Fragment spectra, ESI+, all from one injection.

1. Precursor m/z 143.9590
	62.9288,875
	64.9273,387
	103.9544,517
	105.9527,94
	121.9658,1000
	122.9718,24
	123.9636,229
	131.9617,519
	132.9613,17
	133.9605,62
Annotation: Likely inorganic or metal-containing ion. Confidence 0.80. Retention 10.6 min.

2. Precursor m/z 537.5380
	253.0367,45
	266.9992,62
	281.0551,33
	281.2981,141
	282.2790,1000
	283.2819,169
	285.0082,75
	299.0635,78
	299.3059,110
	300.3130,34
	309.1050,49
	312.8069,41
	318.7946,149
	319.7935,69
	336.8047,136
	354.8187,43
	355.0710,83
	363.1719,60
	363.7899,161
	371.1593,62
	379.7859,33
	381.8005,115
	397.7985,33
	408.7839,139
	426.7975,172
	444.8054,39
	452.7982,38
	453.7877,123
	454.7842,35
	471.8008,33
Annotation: Tentatively N-[2-(hexadecanoylamino)ethyl]hexadecanamide, CCCCCCCCCCCCCCCC(=O)NCCNC(=O)CCCCCCCCCCCCCCC or a related isomer (C34H68N2O2, [M+H]+). Some main peaks are unassigned, so the spectrum may be mixed. Retention 10.6 min.

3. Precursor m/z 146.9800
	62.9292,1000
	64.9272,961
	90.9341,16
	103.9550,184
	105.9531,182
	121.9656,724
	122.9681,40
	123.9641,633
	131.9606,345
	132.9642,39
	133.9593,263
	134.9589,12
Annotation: Likely inorganic or metal-containing ion. Confidence 0.80. Retention 9.9 min.

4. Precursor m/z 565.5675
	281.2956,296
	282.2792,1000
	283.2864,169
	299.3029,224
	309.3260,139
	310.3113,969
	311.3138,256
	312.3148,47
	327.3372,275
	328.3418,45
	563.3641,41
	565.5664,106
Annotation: [M+H]+ of C36H72N2O2; probably N-[2-(hexadecanoylamino)ethyl]octadecanamide, CCCCCCCCCCCCCCCCCC(=O)NCCNC(=O)CCCCCCCCCCCCCCC or a near isomer. Likely class: Fatty Acyls. Confidence 0.73. Retention 10.4 min.
Assigned peaks: m/z 281.2956 C18H37N2+; m/z 282.2792 C18H36NO+; m/z 309.3260 C20H41N2+; m/z 310.3113 C20H40NO+; m/z 327.3372 C20H43N2O+; m/z 565.5664 precursor
Structure candidates for C36H72N2O2 [M+H]+, most likely first: N-[2-(hexadecanoylamino)ethyl]octadecanamide, CCCCCCCCCCCCCCCCCC(=O)NCCNC(=O)CCCCCCCCCCCCCCC 0.73; something else 0.27

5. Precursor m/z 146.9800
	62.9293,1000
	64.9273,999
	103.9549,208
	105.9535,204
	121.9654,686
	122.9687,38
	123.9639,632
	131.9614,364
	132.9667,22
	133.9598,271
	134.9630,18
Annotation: Likely inorganic or metal-containing ion. Confidence 0.80. Retention 10.5 min.

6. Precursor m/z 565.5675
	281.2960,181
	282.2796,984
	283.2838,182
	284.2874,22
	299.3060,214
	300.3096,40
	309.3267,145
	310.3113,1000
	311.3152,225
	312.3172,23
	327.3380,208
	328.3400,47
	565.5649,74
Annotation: [M+H]+ of C36H72N2O2; probably N-[2-(hexadecanoylamino)ethyl]octadecanamide, CCCCCCCCCCCCCCCCCC(=O)NCCNC(=O)CCCCCCCCCCCCCCC or a near isomer. Confidence 0.73. Retention 9.8 min.
Assigned peaks: m/z 281.2960 C18H37N2+; m/z 282.2796 C18H36NO+; m/z 299.3060 C18H39N2O+; m/z 309.3267 C20H41N2+; m/z 310.3113 C20H40NO+; m/z 327.3380 C20H43N2O+; m/z 565.5649 precursor
Structure candidates for C36H72N2O2 [M+H]+, most likely first: N-[2-(hexadecanoylamino)ethyl]octadecanamide, CCCCCCCCCCCCCCCCCC(=O)NCCNC(=O)CCCCCCCCCCCCCCC 0.73; something else 0.27

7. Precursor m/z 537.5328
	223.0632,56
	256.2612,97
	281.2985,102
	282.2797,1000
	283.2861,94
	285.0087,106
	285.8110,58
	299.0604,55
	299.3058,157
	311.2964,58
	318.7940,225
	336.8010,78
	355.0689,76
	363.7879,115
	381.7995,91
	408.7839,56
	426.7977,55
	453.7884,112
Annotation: [M+H]+ of C34H68N2O2; probably N-[2-(hexadecanoylamino)ethyl]hexadecanamide, CCCCCCCCCCCCCCCC(=O)NCCNC(=O)CCCCCCCCCCCCCCC or a near isomer. Likely class: Fatty Acyls. Confidence 0.72. Retention 10.1 min.
Assigned peaks: m/z 282.2797 C18H36NO+; m/z 299.3058 C18H39N2O+; m/z 311.2964 C20H39O2+
Structure candidates for C34H68N2O2 [M+H]+, most likely first: N-[2-(hexadecanoylamino)ethyl]hexadecanamide, CCCCCCCCCCCCCCCC(=O)NCCNC(=O)CCCCCCCCCCCCCCC 0.72; something else 0.28

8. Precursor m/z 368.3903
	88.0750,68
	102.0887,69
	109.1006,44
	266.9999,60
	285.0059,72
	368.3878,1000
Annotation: Tentative composition C24H50NO+. This scan alone may not settle the call. Retention 10.4 min.

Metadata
Mass spectrometer: maXis
Run type: blank
Title: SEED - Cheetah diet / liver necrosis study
